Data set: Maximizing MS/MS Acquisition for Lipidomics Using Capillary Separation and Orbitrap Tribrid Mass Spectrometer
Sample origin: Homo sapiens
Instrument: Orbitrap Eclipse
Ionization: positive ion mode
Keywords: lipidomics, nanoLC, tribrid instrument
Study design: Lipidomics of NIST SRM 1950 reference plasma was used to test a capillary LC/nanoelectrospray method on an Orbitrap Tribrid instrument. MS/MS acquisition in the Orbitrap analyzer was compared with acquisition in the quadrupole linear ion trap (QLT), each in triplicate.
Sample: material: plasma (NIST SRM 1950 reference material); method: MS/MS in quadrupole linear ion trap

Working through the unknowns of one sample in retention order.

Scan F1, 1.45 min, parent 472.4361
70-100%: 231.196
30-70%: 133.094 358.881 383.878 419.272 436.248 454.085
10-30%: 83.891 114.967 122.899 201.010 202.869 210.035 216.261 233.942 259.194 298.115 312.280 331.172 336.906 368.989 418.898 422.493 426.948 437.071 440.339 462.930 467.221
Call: Best ion formula, uncertain: C28H58NO4+. Much of the strong signal is not assigned to this ion.

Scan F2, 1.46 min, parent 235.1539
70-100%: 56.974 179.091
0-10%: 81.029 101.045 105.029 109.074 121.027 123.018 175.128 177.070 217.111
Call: Neutral losses: C4H8 to 179.091.

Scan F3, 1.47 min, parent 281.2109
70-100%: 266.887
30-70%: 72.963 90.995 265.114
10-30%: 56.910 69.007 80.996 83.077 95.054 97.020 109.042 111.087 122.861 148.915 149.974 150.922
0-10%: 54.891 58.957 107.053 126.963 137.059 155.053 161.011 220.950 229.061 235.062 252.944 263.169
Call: Best ion formula, uncertain: C17H29O3+. Much of the strong signal is not assigned to this ion.

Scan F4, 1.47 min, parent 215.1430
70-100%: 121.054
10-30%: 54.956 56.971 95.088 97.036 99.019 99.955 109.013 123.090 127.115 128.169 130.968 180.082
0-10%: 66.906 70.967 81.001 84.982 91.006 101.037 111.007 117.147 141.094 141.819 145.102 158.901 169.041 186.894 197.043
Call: No confident match or formula.

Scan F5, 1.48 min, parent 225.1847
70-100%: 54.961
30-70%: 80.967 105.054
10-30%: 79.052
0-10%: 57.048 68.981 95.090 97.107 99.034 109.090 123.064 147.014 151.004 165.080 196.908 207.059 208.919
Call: The ion is C14H25O2+. This scan alone may not settle the call.

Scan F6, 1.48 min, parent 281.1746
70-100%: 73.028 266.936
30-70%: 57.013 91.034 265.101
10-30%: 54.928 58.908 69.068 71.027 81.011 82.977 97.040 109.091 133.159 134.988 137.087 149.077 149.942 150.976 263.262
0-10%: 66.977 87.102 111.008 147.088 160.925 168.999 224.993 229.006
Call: Best ion formula, uncertain: C16H25O4+. Much of the strong signal is not assigned to this ion.

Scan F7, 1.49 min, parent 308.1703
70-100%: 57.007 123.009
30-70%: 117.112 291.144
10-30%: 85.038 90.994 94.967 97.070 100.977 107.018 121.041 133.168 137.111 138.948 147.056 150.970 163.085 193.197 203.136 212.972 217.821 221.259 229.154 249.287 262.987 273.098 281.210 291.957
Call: Neutral losses: NH3 to 291.144.

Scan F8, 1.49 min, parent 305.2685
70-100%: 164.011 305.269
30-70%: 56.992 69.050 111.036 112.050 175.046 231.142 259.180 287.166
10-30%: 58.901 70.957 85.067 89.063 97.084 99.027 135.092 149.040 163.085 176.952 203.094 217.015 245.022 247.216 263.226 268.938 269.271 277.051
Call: No annotation.

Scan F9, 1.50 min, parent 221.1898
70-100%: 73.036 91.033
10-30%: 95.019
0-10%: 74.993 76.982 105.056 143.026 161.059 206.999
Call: Best ion formula, uncertain: C15H25O+. This scan alone may not settle the call. Much of the strong signal is not assigned to this ion.

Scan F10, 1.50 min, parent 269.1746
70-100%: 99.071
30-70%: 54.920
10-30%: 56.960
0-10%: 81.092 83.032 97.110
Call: The ion is C15H25O4+. This scan alone may not settle the call. Much of the strong signal is not assigned to this ion.

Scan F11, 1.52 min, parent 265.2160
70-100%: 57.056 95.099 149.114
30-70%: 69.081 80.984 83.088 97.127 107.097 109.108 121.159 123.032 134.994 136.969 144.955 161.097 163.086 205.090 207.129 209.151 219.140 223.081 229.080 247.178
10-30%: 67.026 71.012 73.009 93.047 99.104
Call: Unassigned.

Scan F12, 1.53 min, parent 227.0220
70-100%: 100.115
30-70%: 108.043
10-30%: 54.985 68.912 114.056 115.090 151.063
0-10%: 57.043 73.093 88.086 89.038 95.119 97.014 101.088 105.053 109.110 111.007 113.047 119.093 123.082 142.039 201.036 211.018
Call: No annotation.

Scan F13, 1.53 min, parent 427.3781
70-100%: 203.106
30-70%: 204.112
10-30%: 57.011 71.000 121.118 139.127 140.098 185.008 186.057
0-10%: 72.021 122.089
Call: Best ion formula, uncertain: C26H51O4+. Much of the strong signal is not assigned to this ion.

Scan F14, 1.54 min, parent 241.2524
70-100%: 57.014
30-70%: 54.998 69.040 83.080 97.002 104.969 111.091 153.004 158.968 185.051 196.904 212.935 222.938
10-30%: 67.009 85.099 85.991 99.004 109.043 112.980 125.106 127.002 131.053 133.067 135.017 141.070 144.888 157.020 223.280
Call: Not annotated.

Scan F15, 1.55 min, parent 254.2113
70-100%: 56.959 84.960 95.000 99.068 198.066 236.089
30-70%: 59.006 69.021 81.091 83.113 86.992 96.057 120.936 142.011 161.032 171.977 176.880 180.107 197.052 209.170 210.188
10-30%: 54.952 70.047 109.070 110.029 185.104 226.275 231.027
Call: Best ion formula, uncertain: C15H28NO2+.

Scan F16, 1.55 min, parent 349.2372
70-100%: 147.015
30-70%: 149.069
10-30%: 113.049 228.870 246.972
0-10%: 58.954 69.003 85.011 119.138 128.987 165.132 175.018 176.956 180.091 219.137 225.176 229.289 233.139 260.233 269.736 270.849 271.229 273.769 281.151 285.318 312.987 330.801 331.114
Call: Best ion formula, uncertain: C21H33O4+. Much of the strong signal is not assigned to this ion.

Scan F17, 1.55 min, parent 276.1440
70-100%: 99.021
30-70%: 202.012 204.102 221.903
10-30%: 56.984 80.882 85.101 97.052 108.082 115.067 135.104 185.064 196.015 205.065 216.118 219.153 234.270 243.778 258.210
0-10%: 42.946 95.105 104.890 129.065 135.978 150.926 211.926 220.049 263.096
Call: Not annotated.

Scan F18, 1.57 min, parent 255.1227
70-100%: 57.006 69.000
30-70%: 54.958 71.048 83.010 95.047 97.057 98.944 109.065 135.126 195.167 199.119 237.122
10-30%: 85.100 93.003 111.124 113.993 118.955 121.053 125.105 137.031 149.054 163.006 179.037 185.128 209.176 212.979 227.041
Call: Neutral losses: C6H10O4 to 109.065.

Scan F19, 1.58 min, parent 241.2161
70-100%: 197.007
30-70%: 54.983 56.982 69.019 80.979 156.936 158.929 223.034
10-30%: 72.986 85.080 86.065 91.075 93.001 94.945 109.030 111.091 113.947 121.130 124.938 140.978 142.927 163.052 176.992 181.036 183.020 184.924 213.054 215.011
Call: Best ion formula, uncertain: C15H29O2+. Much of the strong signal is not assigned to this ion.
